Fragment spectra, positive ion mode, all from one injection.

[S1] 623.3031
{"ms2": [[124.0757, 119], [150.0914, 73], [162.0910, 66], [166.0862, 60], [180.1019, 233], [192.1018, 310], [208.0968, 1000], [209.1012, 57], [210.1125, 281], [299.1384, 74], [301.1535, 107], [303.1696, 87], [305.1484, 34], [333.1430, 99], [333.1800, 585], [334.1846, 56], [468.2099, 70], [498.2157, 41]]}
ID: Low-mass fragments fit 150.0914 C9H12NO+, 124.0757 C7H10NO+. RT = 4.7 min

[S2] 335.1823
{"ms2": [[69.0701, 14, "C5H9+"], [81.0700, 51, "C6H9+"], [95.0853, 26, "C7H11+"], [105.0699, 23, "C8H9+"], [109.1010, 23, "C8H13+"], [117.0695, 13, "C9H9+"], [121.1014, 17, "C9H13+"], [124.0755, 27], [133.1006, 21, "C10H13+"], [134.0959, 20], [135.1167, 17, "C10H15+"], [149.0964, 16, "C10H13O+"], [159.1378, 15, "C9H19O2+"], [164.0700, 13], [251.0796, 22], [279.0740, 20], [328.1736, 13], [335.1824, 1000, "C17H28NaO5+ precursor"]]}
ID: Ion formula probably C17H28NaO5+. Another ion of the same compound would help confirm this. Estimated probability 0.80. RT = 4.7 min

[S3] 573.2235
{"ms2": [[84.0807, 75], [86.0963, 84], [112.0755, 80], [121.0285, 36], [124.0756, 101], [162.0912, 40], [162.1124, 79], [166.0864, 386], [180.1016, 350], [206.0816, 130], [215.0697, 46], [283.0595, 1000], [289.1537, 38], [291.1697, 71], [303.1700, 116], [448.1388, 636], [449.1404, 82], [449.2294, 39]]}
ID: Low-mass fragments fit 124.0756 C7H10NO+, 86.0963 C5H12N+, 84.0807 C5H10N+. RT = 4.7 min

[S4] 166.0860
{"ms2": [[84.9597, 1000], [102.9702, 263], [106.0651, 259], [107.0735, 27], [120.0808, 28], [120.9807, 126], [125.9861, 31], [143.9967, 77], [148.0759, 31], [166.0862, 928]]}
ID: Ion formula C9H12NO2+; adduct and structure open. Much of the strong signal is not assigned to this ion. RT = 4.8 min

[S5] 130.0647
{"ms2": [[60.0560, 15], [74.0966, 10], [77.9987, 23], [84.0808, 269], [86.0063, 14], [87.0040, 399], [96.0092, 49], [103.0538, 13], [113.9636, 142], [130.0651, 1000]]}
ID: Ion formula probably C9H8N+. The call may need more than this one scan. RT = 4.8 min

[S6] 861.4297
{"ms2": [[130.0650, 26], [146.0576, 31], [188.0682, 61, "C9H11NNaO2+"], [189.0759, 46, "C8H13O5+"], [202.0837, 198, "C10H13NNaO2+"], [313.1515, 107], [317.1257, 200], [325.1517, 97], [442.2100, 1000], [443.2133, 107]]}
ID: Ion formula probably C50H58N6NaO6+. Estimated probability 0.79. RT = 4.8 min

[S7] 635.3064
{"ms2": [[124.0757, 23], [180.1018, 302, "C10H14NO2+"], [303.1696, 101, "C17H23N2O3+"], [343.1289, 23], [345.1446, 1000, "C18H21N2O5+"], [346.1478, 88], [510.2228, 33]]}
ID: C34H43N4O8+; most likely C34H42N4O8 as [M+H]+. No structure assigned. Estimated probability 0.87. RT = 4.8 min

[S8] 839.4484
{"ms2": [[124.0759, 31], [130.0654, 100, "C9H8N+"], [166.0862, 252, "C9H12NO2+"], [180.1018, 1000, "C10H14NO2+"], [181.1054, 33], [291.1690, 200], [295.1433, 699, "C18H19N2O2+"], [296.1472, 32], [303.1700, 587, "C17H23N2O3+"], [304.1727, 28], [313.1541, 21], [412.1440, 49, "C28H18N3O+"], [431.2781, 139], [442.2137, 25]]}
ID: Ion formula probably C50H59N6O6+. Another ion of the same compound would help confirm this. Estimated probability 0.78. RT = 4.9 min

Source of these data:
Organism or sample type: Homo sapiens
MS platform: Q Exactive
Study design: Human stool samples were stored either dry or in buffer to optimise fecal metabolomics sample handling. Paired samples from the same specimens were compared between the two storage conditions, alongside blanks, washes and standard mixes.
Material: stool
Method: C18 RP UHPLC positive, Q Exactive
Treatment: stored dry (no buffer)
Project: Neurogerm Core buffer-stored samples.
